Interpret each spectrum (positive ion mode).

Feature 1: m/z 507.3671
[507.3662 100 <C28H52NaO6+ precursor>; 109.1015 11 <C8H13+>; 195.0992 11 <C9H16NaO3+>; 95.0859 10 <C7H11+>; 81.0705 9 <C6H9+>; 123.1171 7 <C9H15+>; 69.0705 7 <C5H9+>; 83.0861 7 <C6H11+>; 57.0706 6 <C4H9+>; 505.3868 6; 270.3153 5; 71.0862 5 <C5H11+>; 135.1169 4 <C10H15+>; 89.0603 4; 313.2742 4 <C19H37O3+>; 107.0859 4 <C8H11+>; 97.0653 4 <C6H9O+>; 67.0549 4 <C5H7+>]
Annotation?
Ion C28H52NaO6+, likely [M+Na]+ of C28H52O6; structure open. Confidence 0.91. RT 746 s.

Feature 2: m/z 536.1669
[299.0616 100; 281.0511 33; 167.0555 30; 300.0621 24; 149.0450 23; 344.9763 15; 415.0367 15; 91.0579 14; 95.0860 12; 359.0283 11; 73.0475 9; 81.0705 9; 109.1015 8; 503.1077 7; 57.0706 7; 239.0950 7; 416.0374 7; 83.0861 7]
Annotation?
Low-mass fragments fit 109.1015 C8H13+, 95.0860 C7H11+, 83.0861 C6H11+, 81.0705 C6H9+, 57.0706 C4H9+. RT 743 s.

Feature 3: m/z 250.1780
[250.1777 100 <C13H25NNaO2+ precursor>; 193.0837 20; 124.0872 16; 125.0904 12; 161.0962 8; 109.1016 8 <C8H13+>; 95.0860 8 <C7H11+>; 123.0807 7 <C8H11O+>; 121.1014 6; 81.0705 5 <C6H9+>; 248.2369 5; 133.1012 5 <C10H13+>; 107.0859 5 <C8H11+>; 135.1169 4 <C10H15+>; 189.1274 4; 227.0223 4; 226.0428 4; 123.1170 4 <C9H15+>]
Which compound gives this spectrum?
Ion formula C13H25NNaO2+; adduct and structure open. This ion alone may not settle the call. Confidence 0.97. RT 761 s.

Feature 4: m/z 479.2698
[479.2680 100 <C28H41NaO3P+ precursor>; 477.3567 49; 57.0706 17 <C4H9+>; 109.1015 14 <C8H13+>; 95.0861 14 <C7H11+>; 71.0862 11 <C5H11+>; 69.0706 11 <C5H9+>; 83.0861 11 <C6H11+>; 81.0705 11 <C6H9+>; 123.1171 10 <C9H15+>; 327.0781 9; 121.1015 8; 439.2023 8; 477.3919 8; 123.0809 7; 97.1015 7 <C7H13+>; 85.1018 7 <C6H13+>; 209.2520 6]
What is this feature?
Tentative composition C28H41NaO3P+. This ion alone may not settle the call. Confidence 0.66. RT 757 s.

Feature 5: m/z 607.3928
[495.2657 100 <C30H40O4P+>; 439.2032 75 <C26H32O4P+>; 383.1405 57 <C22H24O4P+>; 551.3288 38 <C34H48O4P+>; 496.2695 31; 327.0779 30 <C18H16O4P+>; 440.2068 20; 552.3323 14; 57.0706 13 <C4H9+>; 384.1441 12; 607.3900 11 <C38H56O4P+ precursor>; 328.0813 5; 497.2727 3; 55.0285 3]
Identity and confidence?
Ion C38H56O4P+, likely [M+H]+ of C38H55O4P; structure open. Class: Organic phosphoric acids and derivatives. Confidence 0.84. RT 753 s.
Candidates for C38H55O4P [M+H]+, with the chance of each: 0.20 CC(C)(C)c1ccc(OP(=O)(Oc2ccc(C(C)(C)C)cc2C(C)(C)C)Oc2ccc(C(C)(C)C)cc2C(C)(C)C)cc1 (in silico); 0.80 none of these

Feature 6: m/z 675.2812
[675.2795 100 <C37H40N4NaO7+ precursor>; 588.2698 44; 587.2625 36 <C34H36N4NaO4+>; 584.2403 30; 565.2794 18; 643.2552 16 <C36H36N4NaO6+>; 585.2452 15; 601.2408 14 <C34H34N4NaO5+>; 529.2565 13; 615.2579 11 <C35H36N4NaO5+>; 573.2463 10; 589.2709 8; 528.2499 7; 109.1015 7 <C8H13+>; 455.2189 7; 469.2375 6; 572.2392 6; 511.2114 6]
What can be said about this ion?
Tentative composition C37H40N4NaO7+. This ion alone may not settle the call. Confidence 0.73. RT 739 s.

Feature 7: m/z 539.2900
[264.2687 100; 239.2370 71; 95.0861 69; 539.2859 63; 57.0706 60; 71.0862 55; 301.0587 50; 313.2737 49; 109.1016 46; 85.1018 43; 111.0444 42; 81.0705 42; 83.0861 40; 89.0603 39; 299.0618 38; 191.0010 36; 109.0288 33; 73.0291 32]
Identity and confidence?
Low-mass fragments fit 111.0444 C6H7O2+, 109.1016 C8H13+, 109.0288 C6H5O2+, 95.0861 C7H11+, 89.0603 C4H9O2+, 85.1018 C6H13+, 83.0861 C6H11+, 81.0705 C6H9+, 73.0291 C3H5O2+, 71.0862 C5H11+, 57.0706 C4H9+. Possible markers: 89.0603 (polyethylene glycol unit). RT 743 s.

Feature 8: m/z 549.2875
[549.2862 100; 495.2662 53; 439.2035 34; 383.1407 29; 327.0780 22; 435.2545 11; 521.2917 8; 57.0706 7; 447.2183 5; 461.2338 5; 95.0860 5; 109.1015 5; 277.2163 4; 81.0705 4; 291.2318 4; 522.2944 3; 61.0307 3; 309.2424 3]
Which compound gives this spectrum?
Neutral losses: CO to 521.2917. Low-mass fragments fit 109.1015 C8H13+, 95.0860 C7H11+, 81.0705 C6H9+, 57.0706 C4H9+. RT 753 s.

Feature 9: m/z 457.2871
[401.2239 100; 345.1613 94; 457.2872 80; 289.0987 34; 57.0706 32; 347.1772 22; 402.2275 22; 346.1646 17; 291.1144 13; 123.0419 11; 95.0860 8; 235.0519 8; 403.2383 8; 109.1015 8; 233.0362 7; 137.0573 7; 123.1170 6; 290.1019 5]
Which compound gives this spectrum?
Neutral losses: C4H8 to 401.2239. Low-mass fragments fit 123.1170 C9H15+, 109.1015 C8H13+, 95.0860 C7H11+, 57.0706 C4H9+. Tentative formulas, best first: C30H37N2O2+ (score 0.25, explains 79%). RT 766 s.

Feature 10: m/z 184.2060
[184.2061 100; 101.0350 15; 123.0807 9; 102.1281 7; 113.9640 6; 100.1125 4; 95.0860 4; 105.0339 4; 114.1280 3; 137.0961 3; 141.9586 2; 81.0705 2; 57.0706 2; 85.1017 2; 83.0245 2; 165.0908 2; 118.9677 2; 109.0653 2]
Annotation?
Tentative composition C12H26N+. RT 764 s.

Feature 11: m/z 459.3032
[347.1769 100 <C20H28O3P+>; 291.1144 61 <C16H20O3P+>; 235.0518 34 <C12H12O3P+>; 403.2395 26 <C24H36O3P+>; 348.1803 21; 57.0706 16 <C4H9+>; 292.1176 8; 345.1613 8 <C20H26O3P+>; 402.2272 8; 346.1644 8; 401.2238 6 <C24H34O3P+>; 404.2429 5; 459.3002 5 <C28H44O3P+ precursor>; 289.0988 4 <C16H18O3P+>; 236.0555 4; 109.1015 4; 457.2871 3; 95.0860 3]
Best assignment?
Ion C28H44O3P+, likely [M+H]+ of C28H43O3P; structure open. Confidence 0.88. RT 763 s.
Candidates for C28H43O3P [M+H]+, with the chance of each: 0.49 bis(2,4-ditert-butylphenyl) hydrogen phosphite, CC(C)(C)c1ccc(OP(O)Oc2ccc(C(C)(C)C)cc2C(C)(C)C)c(C(C)(C)C)c1; 0.03 bis(3,5-ditert-butylphenyl) hydrogen phosphite, CC(C)(C)c1cc(OP(O)Oc2cc(C(C)(C)C)cc(C(C)(C)C)c2)cc(C(C)(C)C)c1; 0.03 bis(3,4-ditert-butylphenyl) hydrogen phosphite, CC(C)(C)c1ccc(OP(O)Oc2ccc(C(C)(C)C)c(C(C)(C)C)c2)cc1C(C)(C)C; 0.45 none of these

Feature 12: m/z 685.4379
[685.4360 100 <C42H63NaO4P+ precursor>; 109.1016 13 <C8H13+>; 95.0860 13 <C7H11+>; 57.0706 10 <C4H9+ (piece *C(C)(C)C)>; 69.0705 9 <C5H9+>; 81.0705 9 <C6H9+>; 123.1171 8 <C9H15+>; 71.0862 8 <C5H11+>; 123.0807 7 <C8H11O+>; 97.1016 7 <C7H13+>; 59.0498 7 <C3H7O+>; 121.1015 6; 83.0862 6 <C6H11+>; 93.0703 5 <C7H9+>; 85.1018 5 <C6H13+>; 359.0276 5; 67.0549 5 <C5H7+>; 89.0603 5]
Which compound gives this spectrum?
Likely Tris(2,4-di-tert-butylphenyl)phosphate, CC(C)(C)c1ccc(OP(=O)(Oc2ccc(C(C)(C)C)cc2C(C)(C)C)Oc2ccc(C(C)(C)C)cc2C(C)(C)C)c(C(C)(C)C)c1 (C42H63O4P, [M+Na]+). Class: Organic phosphoric acids and derivatives. This ion alone may not settle the call. Confidence 0.80. RT 749 s.

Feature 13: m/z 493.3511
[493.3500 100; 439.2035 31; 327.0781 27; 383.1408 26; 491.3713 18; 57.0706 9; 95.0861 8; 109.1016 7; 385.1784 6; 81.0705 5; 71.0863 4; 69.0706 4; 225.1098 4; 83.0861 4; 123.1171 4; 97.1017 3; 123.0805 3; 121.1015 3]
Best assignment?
Ion formula C27H50NaO6+; adduct and structure open. This ion alone may not settle the call. RT 750 s.

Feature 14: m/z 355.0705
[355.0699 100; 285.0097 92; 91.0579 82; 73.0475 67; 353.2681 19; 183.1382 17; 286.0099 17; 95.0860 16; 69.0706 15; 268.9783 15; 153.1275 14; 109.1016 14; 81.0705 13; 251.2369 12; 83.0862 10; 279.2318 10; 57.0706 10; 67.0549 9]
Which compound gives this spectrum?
Reads as siloxane background ion. Confidence 0.95. RT 739 s.

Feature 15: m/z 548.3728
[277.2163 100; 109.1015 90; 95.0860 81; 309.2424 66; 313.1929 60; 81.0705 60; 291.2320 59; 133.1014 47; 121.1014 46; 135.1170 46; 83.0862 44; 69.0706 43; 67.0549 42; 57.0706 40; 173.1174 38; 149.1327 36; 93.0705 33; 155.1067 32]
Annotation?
Tentative formulas, best first: C28H55NO7P+ (score 0.51, explains 100%). The first would be C28H54NO7P as [M+H]+. Under C28H55NO7P+: main product ions: 313.1929 C17H30O3P+, 309.2424 C19H33O3+, 291.2320 C19H31O2+, 277.2163 C18H29O2+, 173.1174 C9H17O3+, 155.1067 C9H15O2+, 149.1327 C11H17+, 135.1170 C10H15+, 133.1014 C10H13+, 109.1015 C8H13+, 95.0860 C7H11+, 93.0705 C7H9+, 83.0862 C6H11+, 81.0705 C6H9+, 69.0706 C5H9+, 67.0549 C5H7+, 57.0706 C4H9+. RT 748 s.

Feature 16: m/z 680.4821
[495.2663 100 <C30H40O4P+>; 439.2034 58 <C26H32O4P+>; 551.3282 39 <C34H48O4P+>; 607.3921 34 <C38H56O4P+>; 383.1406 28 <C22H24O4P+>; 496.2694 22; 663.4554 19 <C42H64O4P+>; 552.3328 16; 440.2067 13; 57.0707 10 <C4H9+ (piece *C(C)(C)C)>; 608.3970 10; 664.4558 9; 384.1443 7; 327.0780 4 <C18H16O4P+>; 95.0862 4; 76.9021 3; 109.1013 3; 189.1271 3]
Best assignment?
Likely Tris(2,4-di-tert-butylphenyl)phosphate, CC(C)(C)c1ccc(OP(=O)(Oc2ccc(C(C)(C)C)cc2C(C)(C)C)Oc2ccc(C(C)(C)C)cc2C(C)(C)C)c(C(C)(C)C)c1 (C42H63O4P, [M+NH4]+). Class: Organic phosphoric acids and derivatives. Confidence 0.85. RT 755 s.
Candidates for C42H63O4P [M+NH4]+, with the chance of each: 0.85 Tris(2,4-di-tert-butylphenyl)phosphate, CC(C)(C)c1ccc(OP(=O)(Oc2ccc(C(C)(C)C)cc2C(C)(C)C)Oc2ccc(C(C)(C)C)cc2C(C)(C)C)c(C(C)(C)C)c1; 0.15 none of these

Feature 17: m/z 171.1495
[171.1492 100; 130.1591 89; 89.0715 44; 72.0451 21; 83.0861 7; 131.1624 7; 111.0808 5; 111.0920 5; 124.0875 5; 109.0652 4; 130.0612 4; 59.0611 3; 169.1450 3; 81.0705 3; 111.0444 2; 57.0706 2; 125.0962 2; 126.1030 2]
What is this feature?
Ion C9H19N2O+, likely [M+H]+ of C9H18N2O; structure open. RT 766 s.

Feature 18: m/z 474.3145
[457.2870 100 <C28H42O3P+>; 401.2241 63 <C24H34O3P+>; 345.1614 55 <C20H26O3P+>; 458.2904 30; 57.0707 18 <C4H9+>; 402.2276 16; 289.0992 14 <C16H18O3P+>; 346.1648 12; 361.1928 10 <C21H30O3P+>; 305.1298 4 <C17H22O3P+>; 123.0807 4; 95.0859 3; 417.2554 3; 109.1016 3; 210.9224 3; 290.1021 3; 417.3699 3; 135.1167 3]
What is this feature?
Tentative composition C28H45NO3P+. This ion alone may not settle the call. Confidence 0.56. RT 756 s.

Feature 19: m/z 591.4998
[591.4989 100 <C37H67O5+ precursor>; 279.2318 56 <C18H31O2+>; 153.1275 53 <C10H17O+>; 95.0860 50 <C7H11+>; 183.1381 40 <C11H19O2+>; 81.0705 39 <C6H9+>; 69.0705 35 <C5H9+>; 57.0706 33 <C4H9+>; 109.1016 29 <C8H13+>; 251.2370 28 <C17H31O+>; 83.0861 28 <C6H11+>; 135.1169 24 <C10H15+>; 71.0862 24 <C5H11+>; 67.0549 24 <C5H7+>; 121.1014 21; 107.0859 18 <C8H11+>; 169.1588 16 <C11H21O+>; 93.0704 15 <C7H9+>]
Best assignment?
Tentative composition C37H67O5+. Confidence 0.82. RT 745 s.

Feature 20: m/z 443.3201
[115.0757 100 <C6H11O2+>; 117.0372 26 <C5H9OS+>; 55.0550 20 <C4H7+>; 443.3170 18 <C25H47O4S+ precursor>; 95.0860 16 <C7H11+>; 69.0706 15 <C5H9+>; 263.2369 15 <C18H31O+>; 81.0705 15 <C6H9+>; 245.2266 14 <C18H29+>; 83.0861 14 <C6H11+>; 109.1015 13 <C8H13+>; 73.0655 13 <C4H9O+>; 97.1017 12 <C7H13+>; 411.2928 9 <C24H43O3S+>; 121.1015 8; 123.1171 7 <C9H15+>; 135.1168 7 <C10H15+>; 111.1172 7 <C8H15+>]
Identity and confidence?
Tentative composition C25H47O4S+. Confidence 0.65. RT 744 s.

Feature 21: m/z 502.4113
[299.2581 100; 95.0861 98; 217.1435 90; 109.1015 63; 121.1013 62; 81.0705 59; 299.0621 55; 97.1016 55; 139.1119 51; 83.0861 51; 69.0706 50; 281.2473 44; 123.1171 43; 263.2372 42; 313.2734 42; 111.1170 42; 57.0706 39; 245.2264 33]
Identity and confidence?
Low-mass fragments fit 123.1171 C9H15+, 111.1170 C8H15+, 109.1015 C8H13+, 97.1016 C7H13+, 95.0861 C7H11+, 83.0861 C6H11+, 81.0705 C6H9+, 69.0706 C5H9+, 57.0706 C4H9+. RT 767 s.

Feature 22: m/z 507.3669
[507.3658 100 <C28H52NaO6+ precursor>; 505.3863 12; 270.3153 7; 95.0860 5 <C7H11+>; 109.1015 5 <C8H13+>; 81.0705 5 <C6H9+>; 69.0705 4 <C5H9+>; 83.0860 4 <C6H11+>; 57.0706 4 <C4H9+>; 97.1017 3 <C7H13+>; 71.0862 3 <C5H11+>; 123.1170 3 <C9H15+>; 123.0807 3 <C8H11O+>; 271.3189 2; 121.1014 2; 505.3493 2; 97.0654 2 <C6H9O+>; 107.0859 2 <C8H11+>]
Which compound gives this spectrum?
Tentative composition C28H52NaO6+. This ion alone may not settle the call. Confidence 0.52. RT 767 s.

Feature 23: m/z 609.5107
[313.2736 100 <C19H37O3+>; 591.4988 55 <C37H67O5+>; 183.1381 43 <C11H19O2+>; 95.0861 40 <C7H11+>; 81.0705 34 <C6H9+>; 109.1016 33 <C8H13+>; 279.2318 32 <C18H31O2+>; 57.0706 27 <C4H9+>; 71.0862 24 <C5H11+>; 69.0706 24 <C5H9+>; 153.1274 24 <C10H17O+>; 592.5017 23; 83.0862 22 <C6H11+>; 353.2683 21 <C21H37O4+>; 251.2368 21 <C17H31O+>; 496.2695 19; 67.0549 17 <C5H7+>; 135.1171 16 <C10H15+>]
What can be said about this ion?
Ion C37H69O6+, likely [M+H]+ of C37H68O6; structure open. Confidence 0.93. RT 741 s.

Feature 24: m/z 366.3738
[366.3729 100 <C24H48NO+ precursor>; 83.0861 32 <C6H11+>; 349.3463 29 <C24H45O+>; 69.0706 29 <C5H9+>; 97.1016 28 <C7H13+>; 57.0706 23 <C4H9+>; 95.0860 20 <C7H11+>; 331.3356 19 <C24H43+>; 109.1015 17 <C8H13+>; 81.0705 17 <C6H9+>; 111.1170 16 <C8H15+>; 135.1168 15 <C10H15+>; 71.0862 15 <C5H11+>; 123.1171 14 <C9H15+>; 121.1015 12; 123.0419 10; 149.1327 10 <C11H17+>; 100.0761 10 <C5H10NO+>]
What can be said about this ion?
Ion C24H48NO+, likely [M+H]+ of C24H47NO; structure open. Class: Fatty Acyls. Confidence 0.95. RT 762 s.

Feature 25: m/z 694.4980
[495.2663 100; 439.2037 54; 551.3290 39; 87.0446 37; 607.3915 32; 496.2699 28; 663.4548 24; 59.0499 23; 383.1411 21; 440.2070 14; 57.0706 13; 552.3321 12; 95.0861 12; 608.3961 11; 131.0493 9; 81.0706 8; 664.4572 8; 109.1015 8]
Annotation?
Neutral losses: CH5N to 663.4548. Low-mass fragments fit 109.1015 C8H13+, 95.0861 C7H11+, 87.0446 C4H7O2+, 81.0706 C6H9+, 59.0499 C3H7O+, 57.0706 C4H9+. Tentative formulas, best first: C36H74NO7P2+ (score 0.18, explains 96%). RT 752 s.

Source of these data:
Listed for the study as a whole: Synechococcus, environmental samples
MS platform: Q Exactive HF-X
Preparation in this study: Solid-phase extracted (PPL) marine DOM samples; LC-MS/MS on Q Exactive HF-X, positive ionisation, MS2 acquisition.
Method: positive mode, MS2, Q Exactive HF-X
Study: DOM Interlab-LCMS 2021 - lab 18
